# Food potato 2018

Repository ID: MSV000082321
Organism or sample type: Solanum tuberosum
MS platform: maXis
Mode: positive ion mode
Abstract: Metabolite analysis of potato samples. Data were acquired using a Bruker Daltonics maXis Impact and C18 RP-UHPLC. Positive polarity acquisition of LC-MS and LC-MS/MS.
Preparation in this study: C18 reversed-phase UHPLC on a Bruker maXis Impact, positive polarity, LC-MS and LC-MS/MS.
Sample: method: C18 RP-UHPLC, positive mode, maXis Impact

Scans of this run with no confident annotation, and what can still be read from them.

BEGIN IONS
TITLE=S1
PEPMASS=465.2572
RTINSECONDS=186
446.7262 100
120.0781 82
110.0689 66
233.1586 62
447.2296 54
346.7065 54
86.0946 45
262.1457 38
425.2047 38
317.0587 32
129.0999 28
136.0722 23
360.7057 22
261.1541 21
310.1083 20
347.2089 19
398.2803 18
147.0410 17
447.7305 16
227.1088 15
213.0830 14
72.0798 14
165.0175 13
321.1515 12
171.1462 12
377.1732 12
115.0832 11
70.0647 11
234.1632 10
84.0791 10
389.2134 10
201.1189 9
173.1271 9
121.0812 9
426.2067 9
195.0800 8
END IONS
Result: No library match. No confident formula. Small ions: 86.0946 C5H12N+, 84.0791 C5H10N+, 72.0798 C4H10N+, 70.0647 C4H8N+. Possible markers: 86.0946 (leucine or isoleucine immonium).

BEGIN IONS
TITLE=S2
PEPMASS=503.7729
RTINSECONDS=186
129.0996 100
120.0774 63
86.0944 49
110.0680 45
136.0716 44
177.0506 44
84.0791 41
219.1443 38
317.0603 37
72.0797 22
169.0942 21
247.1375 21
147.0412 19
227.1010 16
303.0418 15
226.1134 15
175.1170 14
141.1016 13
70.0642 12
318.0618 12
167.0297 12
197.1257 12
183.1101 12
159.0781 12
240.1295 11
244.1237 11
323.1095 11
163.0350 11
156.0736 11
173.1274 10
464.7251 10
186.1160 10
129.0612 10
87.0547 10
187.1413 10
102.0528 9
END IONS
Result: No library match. No confident formula. Small ions: 87.0547 C3H7N2O+, 84.0791 C5H10N+, 72.0797 C4H10N+, 70.0642 C4H8N+. Possible markers: 84.0791 (lysine or pipecolate immonium).

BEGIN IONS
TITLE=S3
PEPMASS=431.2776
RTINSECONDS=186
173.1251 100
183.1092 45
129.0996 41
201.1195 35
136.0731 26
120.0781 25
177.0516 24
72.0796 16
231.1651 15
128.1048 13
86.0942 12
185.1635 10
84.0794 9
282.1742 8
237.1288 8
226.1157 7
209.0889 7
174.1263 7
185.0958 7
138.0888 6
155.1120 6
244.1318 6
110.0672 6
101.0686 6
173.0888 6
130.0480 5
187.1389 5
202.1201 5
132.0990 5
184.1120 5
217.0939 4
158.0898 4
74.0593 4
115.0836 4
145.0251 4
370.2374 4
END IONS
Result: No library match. No confident formula. Small ions: 84.0794 C5H10N+, 72.0796 C4H10N+.

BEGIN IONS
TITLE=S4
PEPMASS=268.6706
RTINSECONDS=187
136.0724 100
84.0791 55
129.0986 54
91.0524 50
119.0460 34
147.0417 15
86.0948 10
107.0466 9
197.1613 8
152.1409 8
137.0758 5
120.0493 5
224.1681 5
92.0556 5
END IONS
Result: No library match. No confident formula.

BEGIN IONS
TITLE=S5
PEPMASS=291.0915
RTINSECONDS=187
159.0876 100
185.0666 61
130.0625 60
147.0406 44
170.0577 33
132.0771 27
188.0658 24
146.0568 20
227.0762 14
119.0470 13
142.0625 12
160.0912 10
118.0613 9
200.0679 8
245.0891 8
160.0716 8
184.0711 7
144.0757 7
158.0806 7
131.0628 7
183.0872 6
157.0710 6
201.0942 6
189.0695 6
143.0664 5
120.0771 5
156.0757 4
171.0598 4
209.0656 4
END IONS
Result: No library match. Ranked ion formulas (unconfirmed): C9H15N4O7+, score 0.13. Neutral losses: CH2O2 + H2O to 227.0762.

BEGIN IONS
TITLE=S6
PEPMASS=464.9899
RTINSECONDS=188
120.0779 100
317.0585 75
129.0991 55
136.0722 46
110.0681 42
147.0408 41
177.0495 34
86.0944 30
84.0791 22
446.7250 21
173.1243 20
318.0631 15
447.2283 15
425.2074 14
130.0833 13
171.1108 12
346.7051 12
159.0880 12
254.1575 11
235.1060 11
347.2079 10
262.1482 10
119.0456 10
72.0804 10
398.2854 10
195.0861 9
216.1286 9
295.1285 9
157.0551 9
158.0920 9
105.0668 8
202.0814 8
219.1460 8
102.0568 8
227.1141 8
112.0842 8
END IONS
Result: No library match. No confident formula. Small ions: 86.0944 C5H12N+, 84.0791 C5H10N+, 72.0804 C4H10N+. Possible markers: 86.0944 (leucine or isoleucine immonium), 84.0791 (lysine or pipecolate immonium).

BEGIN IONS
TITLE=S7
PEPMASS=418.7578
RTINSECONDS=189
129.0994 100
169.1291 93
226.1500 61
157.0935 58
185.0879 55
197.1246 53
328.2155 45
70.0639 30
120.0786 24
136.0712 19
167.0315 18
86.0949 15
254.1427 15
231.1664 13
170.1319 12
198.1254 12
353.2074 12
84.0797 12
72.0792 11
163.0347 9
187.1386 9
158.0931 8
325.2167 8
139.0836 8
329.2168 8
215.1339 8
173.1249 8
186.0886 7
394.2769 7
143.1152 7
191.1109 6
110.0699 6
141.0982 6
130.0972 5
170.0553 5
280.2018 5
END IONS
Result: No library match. No confident formula. Small ions: 86.0949 C5H12N+, 84.0797 C5H10N+, 72.0792 C4H10N+, 70.0639 C4H8N+. Possible markers: 70.0639 (proline immonium).

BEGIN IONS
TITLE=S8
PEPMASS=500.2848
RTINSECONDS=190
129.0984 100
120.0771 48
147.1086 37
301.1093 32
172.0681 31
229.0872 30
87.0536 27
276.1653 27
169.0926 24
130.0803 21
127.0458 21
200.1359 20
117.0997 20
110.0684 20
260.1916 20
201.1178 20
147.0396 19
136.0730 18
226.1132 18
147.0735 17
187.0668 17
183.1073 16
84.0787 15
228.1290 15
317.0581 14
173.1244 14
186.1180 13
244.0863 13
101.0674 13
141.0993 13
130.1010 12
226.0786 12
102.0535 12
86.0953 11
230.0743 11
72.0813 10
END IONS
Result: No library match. No confident formula. Small ions: 102.0535 C4H8NO2+, 87.0536 C3H7N2O+, 86.0953 C5H12N+, 72.0813 C4H10N+.

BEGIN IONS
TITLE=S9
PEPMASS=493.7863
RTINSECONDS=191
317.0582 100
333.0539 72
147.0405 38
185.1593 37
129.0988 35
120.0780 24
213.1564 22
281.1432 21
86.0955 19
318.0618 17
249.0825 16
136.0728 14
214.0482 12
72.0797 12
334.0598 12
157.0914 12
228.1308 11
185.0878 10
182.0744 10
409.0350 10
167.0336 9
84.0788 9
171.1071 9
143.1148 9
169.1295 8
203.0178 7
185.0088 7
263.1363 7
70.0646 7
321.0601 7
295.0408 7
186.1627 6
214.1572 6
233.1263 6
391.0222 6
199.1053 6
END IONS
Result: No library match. No confident formula. Small ions: 86.0955 C5H12N+, 84.0788 C5H10N+, 72.0797 C4H10N+, 70.0646 C4H8N+. Possible markers: 86.0955 (leucine or isoleucine immonium).

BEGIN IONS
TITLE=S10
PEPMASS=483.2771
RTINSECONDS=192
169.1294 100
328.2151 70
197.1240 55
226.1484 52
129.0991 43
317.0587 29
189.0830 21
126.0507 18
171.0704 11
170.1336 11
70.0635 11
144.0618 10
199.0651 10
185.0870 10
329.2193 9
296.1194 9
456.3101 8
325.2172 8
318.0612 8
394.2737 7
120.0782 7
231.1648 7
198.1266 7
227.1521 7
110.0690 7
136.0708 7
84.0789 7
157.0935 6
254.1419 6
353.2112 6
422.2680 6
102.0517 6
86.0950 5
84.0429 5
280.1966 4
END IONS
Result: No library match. No confident formula. Small ions: 84.0789 C5H10N+, 70.0635 C4H8N+.

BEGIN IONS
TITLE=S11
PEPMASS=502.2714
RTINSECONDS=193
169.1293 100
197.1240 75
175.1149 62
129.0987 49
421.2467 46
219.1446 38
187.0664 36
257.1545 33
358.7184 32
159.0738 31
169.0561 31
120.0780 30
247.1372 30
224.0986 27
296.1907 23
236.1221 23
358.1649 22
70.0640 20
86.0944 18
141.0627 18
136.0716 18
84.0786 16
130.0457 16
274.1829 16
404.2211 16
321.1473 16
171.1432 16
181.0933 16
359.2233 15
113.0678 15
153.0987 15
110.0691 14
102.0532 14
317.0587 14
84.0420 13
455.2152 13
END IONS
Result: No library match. No confident formula. Small ions: 102.0532 C4H8NO2+, 70.0640 C4H8N+. Possible markers: 70.0640 (proline immonium).

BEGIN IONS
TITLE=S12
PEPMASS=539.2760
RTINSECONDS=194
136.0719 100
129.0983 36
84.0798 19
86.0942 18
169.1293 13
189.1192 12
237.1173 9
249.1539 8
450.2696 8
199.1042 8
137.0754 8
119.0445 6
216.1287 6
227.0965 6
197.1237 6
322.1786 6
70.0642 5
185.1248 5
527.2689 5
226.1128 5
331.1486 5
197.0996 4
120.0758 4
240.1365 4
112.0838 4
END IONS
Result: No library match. No confident formula. Small ions: 84.0798 C5H10N+, 70.0642 C4H8N+. Possible markers: 84.0798 (lysine or pipecolate immonium).

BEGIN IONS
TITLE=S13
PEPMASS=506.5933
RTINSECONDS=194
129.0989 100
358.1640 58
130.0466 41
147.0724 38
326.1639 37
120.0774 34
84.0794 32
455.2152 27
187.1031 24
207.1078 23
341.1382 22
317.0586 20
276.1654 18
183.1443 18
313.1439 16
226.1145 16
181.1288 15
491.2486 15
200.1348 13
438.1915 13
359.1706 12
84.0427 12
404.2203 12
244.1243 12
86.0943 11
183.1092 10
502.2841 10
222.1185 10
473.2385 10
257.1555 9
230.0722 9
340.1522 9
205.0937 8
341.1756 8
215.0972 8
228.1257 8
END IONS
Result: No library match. No confident formula. Small ions: 84.0794 C5H10N+. Possible markers: 84.0794 (lysine or pipecolate immonium).

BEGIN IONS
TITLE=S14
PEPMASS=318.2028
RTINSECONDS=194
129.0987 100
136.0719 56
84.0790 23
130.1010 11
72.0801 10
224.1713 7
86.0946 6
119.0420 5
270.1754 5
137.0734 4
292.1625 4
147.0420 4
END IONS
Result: Tentative composition C19H28NO3+. This spectrum alone may not be enough to confirm it. Some main peaks are unassigned, so the spectrum may be mixed.

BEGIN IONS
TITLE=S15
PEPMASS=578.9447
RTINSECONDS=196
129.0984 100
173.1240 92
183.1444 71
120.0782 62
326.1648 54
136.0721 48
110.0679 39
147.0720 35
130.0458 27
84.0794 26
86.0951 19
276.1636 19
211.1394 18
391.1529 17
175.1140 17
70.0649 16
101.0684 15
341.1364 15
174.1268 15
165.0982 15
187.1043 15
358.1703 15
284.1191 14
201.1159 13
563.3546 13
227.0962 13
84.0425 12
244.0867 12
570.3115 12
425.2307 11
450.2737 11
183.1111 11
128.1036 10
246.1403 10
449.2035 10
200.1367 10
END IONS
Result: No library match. No confident formula. Small ions: 86.0951 C5H12N+, 84.0794 C5H10N+, 70.0649 C4H8N+. Possible markers: 86.0951 (leucine or isoleucine immonium), 84.0794 (lysine or pipecolate immonium), 70.0649 (proline immonium).
